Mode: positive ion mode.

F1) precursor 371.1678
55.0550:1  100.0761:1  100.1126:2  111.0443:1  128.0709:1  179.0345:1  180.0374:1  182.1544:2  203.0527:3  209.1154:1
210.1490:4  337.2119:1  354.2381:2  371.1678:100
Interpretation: Neutral losses: C6H10O5 to 209.1154. Fragments with one fitting formula: 128.0709 C6H10NO2+, 111.0443 C6H7O2+, 100.1126 C6H14N+, 100.0761 C5H10NO+. CE 27.5.

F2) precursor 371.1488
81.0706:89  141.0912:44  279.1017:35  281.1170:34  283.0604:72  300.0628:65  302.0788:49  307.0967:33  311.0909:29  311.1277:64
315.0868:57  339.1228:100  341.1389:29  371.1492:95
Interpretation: Best ion formula, uncertain: C21H23O6+. CE 27.5.
Peaks: 371.1492 = C21H23O6+ precursor; 341.1389 = C20H21O5+ (CH2O lost); 339.1228 = C20H19O5+ (CH4O lost); 315.0868 = C17H15O6+ (C4H8 lost); 311.1277 = C19H19O4+ (C2H4O2 lost); 307.0967 = C19H15O4+ (C2H8O2 lost); 302.0788 = C16H14O6+•; 300.0628 = C16H12O6+•; 283.0604 = C16H11O5+ (C5H12O lost); 281.1170 = C18H17O3+ (C3H6O3 lost); 279.1017 = C18H15O3+ (C3H8O3 lost); 141.0912 = C8H13O2+; 81.0706 = C6H9+

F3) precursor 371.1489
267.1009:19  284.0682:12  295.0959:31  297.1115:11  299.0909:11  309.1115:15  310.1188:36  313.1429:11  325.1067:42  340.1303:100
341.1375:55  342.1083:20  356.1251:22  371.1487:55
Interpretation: The ion is C21H23O6+. CE 27.5.

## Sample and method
Organism listed for the study: Schisandra chinensis
MS platform: Q Exactive
Dataset: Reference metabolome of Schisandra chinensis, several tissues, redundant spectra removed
